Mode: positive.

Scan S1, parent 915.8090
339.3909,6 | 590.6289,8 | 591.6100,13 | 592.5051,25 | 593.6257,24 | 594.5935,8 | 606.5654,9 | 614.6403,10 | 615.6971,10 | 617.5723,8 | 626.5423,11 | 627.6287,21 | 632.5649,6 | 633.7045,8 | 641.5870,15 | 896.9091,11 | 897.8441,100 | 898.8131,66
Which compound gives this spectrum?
Composition C57H107N2O6+; not identified further. Another ion of the same compound would help confirm this. RT 27.5 min.

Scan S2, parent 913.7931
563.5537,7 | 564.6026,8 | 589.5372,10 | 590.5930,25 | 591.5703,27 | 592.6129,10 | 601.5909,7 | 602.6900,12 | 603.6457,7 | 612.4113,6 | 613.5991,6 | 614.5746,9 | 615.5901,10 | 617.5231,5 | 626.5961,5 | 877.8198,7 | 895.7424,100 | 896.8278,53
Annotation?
Best ion formula, uncertain: C57H105N2O6+. Another ion of the same compound would help confirm this. RT 27.1 min.

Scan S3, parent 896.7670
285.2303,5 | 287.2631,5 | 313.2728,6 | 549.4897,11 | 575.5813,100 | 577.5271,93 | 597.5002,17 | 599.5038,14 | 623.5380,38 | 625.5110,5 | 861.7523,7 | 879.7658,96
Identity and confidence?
Composition C57H102NO6+; not identified further. RT 27.1 min.

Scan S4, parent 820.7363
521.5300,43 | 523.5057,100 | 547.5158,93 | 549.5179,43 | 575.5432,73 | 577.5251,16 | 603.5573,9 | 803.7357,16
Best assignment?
Composition C51H98NO6+; not identified further. A better scan would help confirm this. RT 27.1 min.

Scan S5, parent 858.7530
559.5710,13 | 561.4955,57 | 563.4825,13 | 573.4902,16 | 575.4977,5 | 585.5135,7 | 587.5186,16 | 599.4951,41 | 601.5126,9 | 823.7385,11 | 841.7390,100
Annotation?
Best ion formula, uncertain: C54H100NO6+. A better scan would help confirm this. RT 26.9 min.

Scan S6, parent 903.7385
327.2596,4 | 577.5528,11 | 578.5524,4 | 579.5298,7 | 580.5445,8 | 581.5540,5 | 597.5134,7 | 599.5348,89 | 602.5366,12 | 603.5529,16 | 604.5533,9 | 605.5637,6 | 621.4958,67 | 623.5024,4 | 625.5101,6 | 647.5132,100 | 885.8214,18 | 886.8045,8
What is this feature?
Composition C57H100NaO6+; not identified further. A better scan would help confirm this. RT 27.5 min.

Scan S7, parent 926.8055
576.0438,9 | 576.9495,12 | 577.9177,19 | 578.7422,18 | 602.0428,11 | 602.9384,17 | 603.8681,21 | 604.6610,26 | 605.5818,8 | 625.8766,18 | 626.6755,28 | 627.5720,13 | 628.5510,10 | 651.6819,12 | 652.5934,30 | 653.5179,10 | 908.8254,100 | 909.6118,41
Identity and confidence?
Best ion formula, uncertain: C59H106NO6+. What was isolated is the M+2 isotope of that ion. RT 27.4 min.

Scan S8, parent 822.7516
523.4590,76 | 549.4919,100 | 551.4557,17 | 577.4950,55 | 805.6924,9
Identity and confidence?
Composition C51H100NO6+; not identified further. RT 27.5 min.

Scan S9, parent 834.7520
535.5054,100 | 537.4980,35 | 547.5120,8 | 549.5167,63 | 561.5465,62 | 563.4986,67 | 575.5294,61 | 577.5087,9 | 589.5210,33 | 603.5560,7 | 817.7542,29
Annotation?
Best ion formula, uncertain: C52H100NO6+. A better scan would help confirm this. RT 27.3 min.

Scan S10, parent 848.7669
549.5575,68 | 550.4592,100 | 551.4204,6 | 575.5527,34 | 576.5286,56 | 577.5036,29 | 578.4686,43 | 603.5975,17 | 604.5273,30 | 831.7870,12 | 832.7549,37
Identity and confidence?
Best ion formula, uncertain: C53H102NO6+. RT 27.4 min.

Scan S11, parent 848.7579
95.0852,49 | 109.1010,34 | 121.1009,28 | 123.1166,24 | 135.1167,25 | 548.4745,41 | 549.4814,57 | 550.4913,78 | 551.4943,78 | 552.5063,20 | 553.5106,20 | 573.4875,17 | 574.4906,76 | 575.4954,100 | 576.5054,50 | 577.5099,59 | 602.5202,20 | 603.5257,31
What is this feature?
Best ion formula, uncertain: C53H100NO6+. What was isolated is the M+2 isotope of that ion. RT 27.2 min.

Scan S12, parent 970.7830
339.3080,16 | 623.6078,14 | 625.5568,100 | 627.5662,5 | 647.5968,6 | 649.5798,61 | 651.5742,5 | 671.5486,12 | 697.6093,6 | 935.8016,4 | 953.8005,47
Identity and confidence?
Best ion formula, uncertain: C63H104NO6+. RT 26.6 min.

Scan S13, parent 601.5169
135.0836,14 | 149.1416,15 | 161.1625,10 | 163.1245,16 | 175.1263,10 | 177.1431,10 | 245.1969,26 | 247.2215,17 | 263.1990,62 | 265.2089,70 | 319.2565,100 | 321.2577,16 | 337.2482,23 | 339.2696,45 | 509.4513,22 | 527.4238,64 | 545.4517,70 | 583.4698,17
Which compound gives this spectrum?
Best ion formula, uncertain: C39H69O4+. A better scan would help confirm this. Some main peaks are unassigned, so the spectrum may be mixed. RT 27.6 min.

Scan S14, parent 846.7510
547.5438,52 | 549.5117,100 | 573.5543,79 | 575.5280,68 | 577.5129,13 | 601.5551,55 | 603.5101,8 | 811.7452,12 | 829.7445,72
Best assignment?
Best ion formula, uncertain: C53H100NO6+. A better scan would help confirm this. RT 27.1 min.

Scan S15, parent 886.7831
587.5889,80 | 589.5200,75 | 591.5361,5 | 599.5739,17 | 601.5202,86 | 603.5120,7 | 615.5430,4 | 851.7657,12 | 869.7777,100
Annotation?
Best ion formula, uncertain: C56H104NO6+. A better scan would help confirm this. RT 27.3 min.

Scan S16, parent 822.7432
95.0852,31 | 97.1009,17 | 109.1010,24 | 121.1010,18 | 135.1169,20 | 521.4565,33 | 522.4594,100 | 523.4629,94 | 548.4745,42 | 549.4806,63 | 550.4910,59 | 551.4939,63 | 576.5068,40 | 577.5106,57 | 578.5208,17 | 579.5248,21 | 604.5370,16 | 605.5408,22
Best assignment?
Composition C51H98NO6+; not identified further. What was isolated is the M+2 isotope of that ion. RT 27.0 min.

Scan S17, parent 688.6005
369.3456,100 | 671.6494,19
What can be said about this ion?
Best ion formula, uncertain: C47H78NO2+. Some main peaks are unassigned, so the spectrum may be mixed. RT 27.5 min.

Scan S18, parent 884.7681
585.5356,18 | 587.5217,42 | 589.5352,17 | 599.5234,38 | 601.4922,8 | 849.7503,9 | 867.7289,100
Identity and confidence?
Composition C56H102NO6+; not identified further. RT 26.9 min.

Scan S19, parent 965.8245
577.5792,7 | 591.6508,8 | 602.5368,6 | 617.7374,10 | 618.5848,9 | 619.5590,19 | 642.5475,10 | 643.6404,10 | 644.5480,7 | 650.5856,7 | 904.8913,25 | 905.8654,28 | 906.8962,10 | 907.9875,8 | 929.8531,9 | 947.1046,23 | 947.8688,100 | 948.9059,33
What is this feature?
Best ion formula, uncertain: C61H109N2O6+. Another ion of the same compound would help confirm this. Some main peaks are unassigned, so the spectrum may be mixed. RT 27.4 min.

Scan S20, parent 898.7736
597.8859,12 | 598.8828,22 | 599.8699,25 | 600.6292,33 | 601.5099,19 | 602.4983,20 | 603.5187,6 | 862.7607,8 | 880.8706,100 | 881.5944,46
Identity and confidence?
Best ion formula, uncertain: C57H102NO6+. What was isolated is the M+2 isotope of that ion. RT 26.7 min.

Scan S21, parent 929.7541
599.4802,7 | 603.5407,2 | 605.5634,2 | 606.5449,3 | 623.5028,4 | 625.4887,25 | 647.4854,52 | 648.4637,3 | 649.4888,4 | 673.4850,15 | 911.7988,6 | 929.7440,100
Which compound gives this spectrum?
Composition C59H102NaO6+; not identified further. A better scan would help confirm this. RT 27.4 min.

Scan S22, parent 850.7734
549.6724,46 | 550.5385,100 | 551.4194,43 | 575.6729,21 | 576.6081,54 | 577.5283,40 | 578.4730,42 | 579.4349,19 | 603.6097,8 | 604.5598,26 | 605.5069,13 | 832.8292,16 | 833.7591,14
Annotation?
Best ion formula, uncertain: C53H102NO6+. What was isolated is the M+2 isotope of that ion. RT 27.5 min.

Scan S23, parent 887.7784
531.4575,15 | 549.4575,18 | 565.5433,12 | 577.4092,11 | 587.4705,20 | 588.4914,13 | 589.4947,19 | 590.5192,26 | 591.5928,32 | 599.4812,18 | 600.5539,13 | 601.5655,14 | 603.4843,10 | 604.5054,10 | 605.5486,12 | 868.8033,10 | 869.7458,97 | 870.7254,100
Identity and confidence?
Best ion formula, uncertain: C55H103N2O6+. Another ion of the same compound would help confirm this. RT 27.1 min.

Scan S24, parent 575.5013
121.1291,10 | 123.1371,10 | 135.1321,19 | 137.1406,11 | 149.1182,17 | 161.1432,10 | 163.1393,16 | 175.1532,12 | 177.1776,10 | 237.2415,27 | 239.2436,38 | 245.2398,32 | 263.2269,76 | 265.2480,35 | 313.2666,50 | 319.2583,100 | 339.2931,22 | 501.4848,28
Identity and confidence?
Best ion formula, uncertain: C37H67O4+. A better scan would help confirm this. Some main peaks are unassigned, so the spectrum may be mixed. RT 27.6 min.

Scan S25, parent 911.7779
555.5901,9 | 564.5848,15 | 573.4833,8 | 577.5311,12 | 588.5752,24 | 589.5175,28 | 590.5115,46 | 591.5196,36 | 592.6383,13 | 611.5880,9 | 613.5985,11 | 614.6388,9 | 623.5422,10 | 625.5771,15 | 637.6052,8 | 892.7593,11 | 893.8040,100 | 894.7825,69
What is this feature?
Best ion formula, uncertain: C57H103N2O6+. Another ion of the same compound would help confirm this. RT 26.8 min.

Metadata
Species: Homo sapiens
This injection: material: plasma; extract: modified Folch chloroform/methanol; method: LC-MS positive mode, Orbitrap Velos, CSH column
Project: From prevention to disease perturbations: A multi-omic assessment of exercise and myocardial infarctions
